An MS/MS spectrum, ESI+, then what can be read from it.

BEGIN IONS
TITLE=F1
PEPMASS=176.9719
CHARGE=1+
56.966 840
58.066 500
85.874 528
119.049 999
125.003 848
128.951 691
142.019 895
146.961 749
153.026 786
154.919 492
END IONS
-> Reads as inorganic or metal-containing ion. A better scan would help confirm this. Estimated probability 0.78. Elutes at 1.6 min.

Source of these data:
Organism or sample type: Rattus norvegicus
Mass spectrometer: Q Exactive
Sample metadata: strain: Sprague Dawley; treatment: prebiotic diet (GOS and polydextrose); sleep: ad libitum; latitude and longitude as deposited: 42.06 N, 87.67 W; material: feces; extract: methanol-water methanol-water (1:1); method: C18 reverse phase, positive mode, Q Exactive; time: time point 3
Project: ONR Primary - Stool and Plasma
